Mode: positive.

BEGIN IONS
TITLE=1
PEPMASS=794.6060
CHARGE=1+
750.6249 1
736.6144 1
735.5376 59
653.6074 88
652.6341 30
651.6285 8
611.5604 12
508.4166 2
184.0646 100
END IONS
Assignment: Ion formula probably C46H85NO7P+. A better scan would help confirm this. tR 20.0 min.

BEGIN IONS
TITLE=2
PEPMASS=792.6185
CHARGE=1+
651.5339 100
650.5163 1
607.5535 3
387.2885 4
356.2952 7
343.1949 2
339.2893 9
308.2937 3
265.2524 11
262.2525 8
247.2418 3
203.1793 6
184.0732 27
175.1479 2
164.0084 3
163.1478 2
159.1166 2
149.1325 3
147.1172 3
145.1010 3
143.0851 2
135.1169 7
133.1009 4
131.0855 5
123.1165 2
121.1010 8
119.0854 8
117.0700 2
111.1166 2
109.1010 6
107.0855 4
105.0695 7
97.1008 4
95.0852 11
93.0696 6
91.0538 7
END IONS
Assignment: By mass alone: 135.1169 C10H15+, 121.1010 C9H13+, 119.0854 C9H11+, 109.1010 C8H13+, 105.0695 C8H9+, 95.0852 C7H11+, 93.0696 C7H9+, 91.0538 C7H7+. tR 20.1 min.

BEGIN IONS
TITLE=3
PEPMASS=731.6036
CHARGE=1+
713.5449 13
590.5085 40
589.5335 3
184.7824 1
184.0165 100 C7H7NO3P+
END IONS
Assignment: Ion formula probably C41H84N2O6P+. A better scan would help confirm this. tR 20.4 min.

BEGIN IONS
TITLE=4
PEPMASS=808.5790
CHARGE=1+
808.5824 11 C44H84NNaO8P+ (precursor)
749.5089 28 C41H75NaO8P+ (loss of C3H9N)
625.5159 91
603.5343 50 C39H71O4+
526.3275 1
504.3444 2
467.2530 7 C23H41NaO6P+
265.2525 4 C18H33O+
184.0733 5
146.9818 100 C2H5NaO4P+
109.1010 1
95.0853 1
END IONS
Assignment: Composition C44H84NNaO8P+; not identified further. Class: Glycerophospholipids. tR 20.4 min.

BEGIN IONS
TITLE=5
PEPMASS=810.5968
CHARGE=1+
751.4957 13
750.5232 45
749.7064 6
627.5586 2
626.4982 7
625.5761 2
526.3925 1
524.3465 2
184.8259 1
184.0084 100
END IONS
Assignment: Ion formula probably C46H85NO8P+. tR 20.5 min.

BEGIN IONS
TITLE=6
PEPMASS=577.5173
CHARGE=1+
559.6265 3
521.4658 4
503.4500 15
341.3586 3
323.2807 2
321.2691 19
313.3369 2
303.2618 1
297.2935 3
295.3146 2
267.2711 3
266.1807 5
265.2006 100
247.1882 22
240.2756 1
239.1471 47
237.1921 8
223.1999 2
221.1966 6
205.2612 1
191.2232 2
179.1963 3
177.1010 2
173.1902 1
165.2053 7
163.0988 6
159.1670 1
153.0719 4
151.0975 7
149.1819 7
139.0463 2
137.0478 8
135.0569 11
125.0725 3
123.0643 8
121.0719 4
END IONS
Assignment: Composition C37H69O4+; not identified further. A better scan would help confirm this. tR 20.7 min.

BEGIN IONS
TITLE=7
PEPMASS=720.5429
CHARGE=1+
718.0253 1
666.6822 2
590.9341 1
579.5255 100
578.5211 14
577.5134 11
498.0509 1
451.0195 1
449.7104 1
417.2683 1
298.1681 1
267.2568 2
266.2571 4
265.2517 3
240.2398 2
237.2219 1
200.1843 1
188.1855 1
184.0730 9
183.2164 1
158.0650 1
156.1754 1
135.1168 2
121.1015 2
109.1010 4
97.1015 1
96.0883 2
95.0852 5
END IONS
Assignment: Mass differences fit C2H8NO4P to 579.5255. By mass alone: 95.0852 C7H11+. tR 20.7 min.

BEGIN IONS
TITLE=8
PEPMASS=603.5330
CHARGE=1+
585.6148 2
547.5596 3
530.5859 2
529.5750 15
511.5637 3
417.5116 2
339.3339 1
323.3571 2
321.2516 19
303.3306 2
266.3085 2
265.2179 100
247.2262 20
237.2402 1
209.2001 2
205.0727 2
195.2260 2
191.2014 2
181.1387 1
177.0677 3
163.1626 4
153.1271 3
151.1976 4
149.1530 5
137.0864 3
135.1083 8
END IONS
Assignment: Composition C39H71O4+; not identified further. A better scan would help confirm this. tR 20.9 min.

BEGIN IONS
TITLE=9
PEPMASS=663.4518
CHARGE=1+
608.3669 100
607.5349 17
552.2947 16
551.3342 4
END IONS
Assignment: Composition C42H64O4P+; not identified further. A better scan would help confirm this. Much of the strong signal is not assigned to this ion. tR 21.1 min.

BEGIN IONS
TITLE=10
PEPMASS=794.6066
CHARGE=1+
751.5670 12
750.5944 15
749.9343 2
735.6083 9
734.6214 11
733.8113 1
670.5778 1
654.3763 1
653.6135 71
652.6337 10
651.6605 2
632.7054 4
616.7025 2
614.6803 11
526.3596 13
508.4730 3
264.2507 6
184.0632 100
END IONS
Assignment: Ion formula probably C46H85NO7P+. A better scan would help confirm this. tR 21.4 min.

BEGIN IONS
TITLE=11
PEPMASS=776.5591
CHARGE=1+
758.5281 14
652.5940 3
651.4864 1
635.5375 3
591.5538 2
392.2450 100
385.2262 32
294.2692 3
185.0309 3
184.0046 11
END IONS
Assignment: Composition C45H79NO7P+; not identified further. A better scan would help confirm this. tR 21.4 min.

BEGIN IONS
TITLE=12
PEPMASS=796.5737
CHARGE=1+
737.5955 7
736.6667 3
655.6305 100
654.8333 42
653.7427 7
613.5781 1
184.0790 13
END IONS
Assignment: Composition C45H81NO8P+; not identified further. The selected precursor is its M+2 isotope peak. tR 21.6 min.

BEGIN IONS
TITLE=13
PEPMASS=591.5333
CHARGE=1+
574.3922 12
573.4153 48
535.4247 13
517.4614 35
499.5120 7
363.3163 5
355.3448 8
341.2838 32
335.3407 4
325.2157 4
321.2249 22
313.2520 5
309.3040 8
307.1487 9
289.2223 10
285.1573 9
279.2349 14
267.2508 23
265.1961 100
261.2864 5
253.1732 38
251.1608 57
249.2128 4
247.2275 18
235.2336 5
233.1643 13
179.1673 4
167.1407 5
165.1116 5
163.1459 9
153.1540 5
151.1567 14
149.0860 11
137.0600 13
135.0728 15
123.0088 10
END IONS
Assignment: Ion formula probably C38H71O4+. tR 21.6 min.

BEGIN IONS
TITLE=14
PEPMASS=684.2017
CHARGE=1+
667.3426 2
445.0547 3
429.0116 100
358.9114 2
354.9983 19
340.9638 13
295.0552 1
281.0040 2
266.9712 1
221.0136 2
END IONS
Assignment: Likely siloxane background ion. A better scan would help confirm this. tR 21.6 min.

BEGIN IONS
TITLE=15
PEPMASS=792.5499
792.5513 25 C43H80NNaO8P+ (precursor)
749.5087 45 C41H75NaO8P+ (loss of C2H5N)
733.5128 3
669.5422 4
651.5314 100 C41H72NaO4+
650.5135 1
629.5500 40
607.5569 2
465.2378 4 C23H39NaO6P+
461.2642 2
443.2530 2
184.0733 2
164.0083 71 C2H8NNaO4P+
146.9819 1
145.9978 3
120.9660 20
END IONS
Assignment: Ion C43H80NNaO8P+, likely [M+Na]+ of C43H80NO8P; structure open. Class: Glycerophospholipids. tR 21.7 min.

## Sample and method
Source: Homo sapiens
Instrument: LTQ Orbitrap Velos
Study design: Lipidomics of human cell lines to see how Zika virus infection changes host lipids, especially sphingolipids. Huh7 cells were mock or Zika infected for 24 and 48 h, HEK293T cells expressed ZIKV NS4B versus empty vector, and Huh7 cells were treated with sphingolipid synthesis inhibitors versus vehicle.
This injection: method: positive ion mode lipidomics, LC-MS/MS; strain: Huh7 cell line; material: cultured cells (lipid extract); time: 24 h post infection; treatment: Zika virus infection
Data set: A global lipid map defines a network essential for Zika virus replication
Keywords: lipidomics, Zika virus
MassIVE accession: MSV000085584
